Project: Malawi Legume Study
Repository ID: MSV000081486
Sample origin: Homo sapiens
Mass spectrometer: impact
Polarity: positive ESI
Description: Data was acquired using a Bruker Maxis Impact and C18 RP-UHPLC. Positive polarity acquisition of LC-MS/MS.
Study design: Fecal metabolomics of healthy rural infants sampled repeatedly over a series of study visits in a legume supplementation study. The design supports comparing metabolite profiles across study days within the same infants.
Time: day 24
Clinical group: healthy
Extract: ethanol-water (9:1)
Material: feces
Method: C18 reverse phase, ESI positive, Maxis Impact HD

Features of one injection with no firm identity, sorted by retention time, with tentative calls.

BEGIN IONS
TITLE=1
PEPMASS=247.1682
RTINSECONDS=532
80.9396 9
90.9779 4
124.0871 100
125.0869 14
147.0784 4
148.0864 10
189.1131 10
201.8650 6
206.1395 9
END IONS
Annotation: Ion formula probably C12H19N6+. A better scan would help confirm this. (p = 0.82)

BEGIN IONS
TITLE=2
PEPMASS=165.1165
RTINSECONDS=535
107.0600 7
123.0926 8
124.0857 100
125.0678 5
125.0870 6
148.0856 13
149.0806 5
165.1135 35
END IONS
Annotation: C8H13N4+; most likely C8H12N4 as [M+H]+. No structure assigned. (p = 0.87).
Possible structures for C8H12N4 [M+H]+ (probability): 1-ethanimidoyl-4,6-dimethylpyrimidin-2-imine, CC(=N)n1c(C)cc(C)nc1=N (0.06) | N'-(2,6-dimethylpyrimidin-4-yl)ethanimidamide, CC(N)=Nc1cc(C)nc(C)n1 (0.04) | other (0.90)

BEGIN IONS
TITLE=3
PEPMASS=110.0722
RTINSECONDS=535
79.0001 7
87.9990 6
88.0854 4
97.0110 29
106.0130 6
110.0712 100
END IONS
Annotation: Ion formula probably C5H8N3+. A better scan would help confirm this.

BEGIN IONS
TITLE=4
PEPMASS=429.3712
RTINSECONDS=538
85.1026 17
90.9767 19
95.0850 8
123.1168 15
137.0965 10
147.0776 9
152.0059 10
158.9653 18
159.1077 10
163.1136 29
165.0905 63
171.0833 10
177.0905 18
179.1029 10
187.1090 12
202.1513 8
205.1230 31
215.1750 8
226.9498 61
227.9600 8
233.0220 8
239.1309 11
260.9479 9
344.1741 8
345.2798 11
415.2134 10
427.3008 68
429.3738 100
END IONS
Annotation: Composition C29H49O2+; not identified further. A better scan would help confirm this.

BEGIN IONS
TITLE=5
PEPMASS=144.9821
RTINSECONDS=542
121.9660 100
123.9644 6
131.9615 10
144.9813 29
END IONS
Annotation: Reads as inorganic or metal-containing ion. (p = 0.80)

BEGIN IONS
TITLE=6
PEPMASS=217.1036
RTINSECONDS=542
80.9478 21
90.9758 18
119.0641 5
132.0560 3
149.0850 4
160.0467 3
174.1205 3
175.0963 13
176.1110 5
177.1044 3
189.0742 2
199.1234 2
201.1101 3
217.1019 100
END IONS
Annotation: Reads as inorganic or metal-containing ion. A better scan would help confirm this. (p = 0.66)

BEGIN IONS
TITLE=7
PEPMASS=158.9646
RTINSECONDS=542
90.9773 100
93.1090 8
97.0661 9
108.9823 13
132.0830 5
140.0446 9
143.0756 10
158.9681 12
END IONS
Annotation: Likely salt cluster ion: C2H2O4Na3+. A better scan would help confirm this. (p = 0.80)

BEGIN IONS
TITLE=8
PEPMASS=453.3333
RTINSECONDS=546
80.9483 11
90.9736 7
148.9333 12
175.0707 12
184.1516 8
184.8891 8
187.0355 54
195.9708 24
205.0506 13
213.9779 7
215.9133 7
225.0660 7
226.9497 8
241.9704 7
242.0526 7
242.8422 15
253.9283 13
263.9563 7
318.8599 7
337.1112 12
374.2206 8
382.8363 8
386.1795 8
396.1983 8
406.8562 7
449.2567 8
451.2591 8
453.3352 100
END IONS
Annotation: Ion formula probably C30H45O3+. A better scan would help confirm this. Much of the strong signal is not assigned to this ion.

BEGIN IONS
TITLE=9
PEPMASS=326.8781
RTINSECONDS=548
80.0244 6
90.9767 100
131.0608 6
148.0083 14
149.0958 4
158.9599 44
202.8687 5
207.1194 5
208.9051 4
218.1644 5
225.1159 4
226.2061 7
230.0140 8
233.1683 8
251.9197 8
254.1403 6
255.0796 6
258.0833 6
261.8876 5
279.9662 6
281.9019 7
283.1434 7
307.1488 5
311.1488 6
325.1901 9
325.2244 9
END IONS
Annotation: Likely salt cluster ion: C2H4O4Cl2F3Na3K+. A better scan would help confirm this. (p = 0.92)

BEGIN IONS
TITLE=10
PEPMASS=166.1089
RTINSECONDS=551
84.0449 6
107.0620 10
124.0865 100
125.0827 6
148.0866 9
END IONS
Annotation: Unknown.

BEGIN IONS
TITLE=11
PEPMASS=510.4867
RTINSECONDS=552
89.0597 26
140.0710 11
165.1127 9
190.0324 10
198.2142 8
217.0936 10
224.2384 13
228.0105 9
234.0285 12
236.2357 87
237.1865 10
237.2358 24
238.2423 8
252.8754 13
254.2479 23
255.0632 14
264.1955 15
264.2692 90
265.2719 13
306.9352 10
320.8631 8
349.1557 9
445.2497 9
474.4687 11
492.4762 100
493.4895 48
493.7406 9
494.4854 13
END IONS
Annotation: Neutral losses: H2O to 492.4762. C32H64NO3+; most likely C32H63NO3 as [M+H]+. No structure assigned. (p = 0.82)

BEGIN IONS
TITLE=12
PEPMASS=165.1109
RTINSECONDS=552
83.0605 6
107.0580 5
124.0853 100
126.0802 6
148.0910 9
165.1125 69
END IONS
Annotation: Ion formula probably C6H14N4Na+. Another ion of the same compound would help confirm this. (p = 0.59)

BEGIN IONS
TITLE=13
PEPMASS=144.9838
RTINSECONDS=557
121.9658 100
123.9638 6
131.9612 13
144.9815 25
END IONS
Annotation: Ion formula probably C5H2N2NaS+. A better scan would help confirm this. Much of the strong signal is not assigned to this ion.

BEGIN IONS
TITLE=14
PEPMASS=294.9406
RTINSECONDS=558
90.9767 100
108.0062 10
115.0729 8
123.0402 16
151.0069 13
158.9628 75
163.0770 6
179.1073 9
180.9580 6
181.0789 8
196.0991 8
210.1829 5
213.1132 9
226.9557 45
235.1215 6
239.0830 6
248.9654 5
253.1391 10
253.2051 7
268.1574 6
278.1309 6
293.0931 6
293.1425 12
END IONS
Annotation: Reads as inorganic or metal-containing ion. (p = 0.80)

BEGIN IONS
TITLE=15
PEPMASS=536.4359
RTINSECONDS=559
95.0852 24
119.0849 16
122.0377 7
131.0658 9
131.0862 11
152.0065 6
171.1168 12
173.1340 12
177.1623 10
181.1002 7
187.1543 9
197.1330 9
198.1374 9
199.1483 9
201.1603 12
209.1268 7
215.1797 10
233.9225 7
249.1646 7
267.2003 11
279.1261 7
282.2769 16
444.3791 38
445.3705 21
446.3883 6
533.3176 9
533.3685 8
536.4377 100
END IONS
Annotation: Neutral losses: C3H9NO2 to 445.3705. By mass alone: 171.1168 C13H15+, 131.0862 C10H11+, 95.0852 C7H11+.

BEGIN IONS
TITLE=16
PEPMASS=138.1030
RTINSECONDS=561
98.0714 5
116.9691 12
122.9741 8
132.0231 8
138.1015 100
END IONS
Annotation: Ion formula probably C7H12N3+. A better scan would help confirm this.

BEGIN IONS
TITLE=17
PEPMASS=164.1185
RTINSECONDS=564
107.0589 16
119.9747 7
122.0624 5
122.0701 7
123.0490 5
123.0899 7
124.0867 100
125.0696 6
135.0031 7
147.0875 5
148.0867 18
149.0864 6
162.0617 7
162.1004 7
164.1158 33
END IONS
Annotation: C9H14N3+; most likely C9H13N3 as [M+H]+. No structure assigned. A better scan would help confirm this. (p = 0.79)

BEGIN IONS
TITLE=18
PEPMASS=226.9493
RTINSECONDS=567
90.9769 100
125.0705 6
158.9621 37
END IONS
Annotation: Reads as inorganic or metal-containing ion. (p = 0.80)

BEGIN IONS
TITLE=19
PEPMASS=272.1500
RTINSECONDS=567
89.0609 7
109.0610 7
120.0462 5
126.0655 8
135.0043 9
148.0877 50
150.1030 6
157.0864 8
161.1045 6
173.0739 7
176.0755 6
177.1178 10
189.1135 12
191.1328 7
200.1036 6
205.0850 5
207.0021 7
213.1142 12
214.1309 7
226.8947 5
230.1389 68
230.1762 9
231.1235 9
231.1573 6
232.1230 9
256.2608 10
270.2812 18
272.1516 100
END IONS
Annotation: Neutral losses: C2H2O to 230.1389. By mass alone: 89.0609 C4H9O2+. Tentative formulas, best first: C13H22NO5+ (score 0.27, explains 39%).
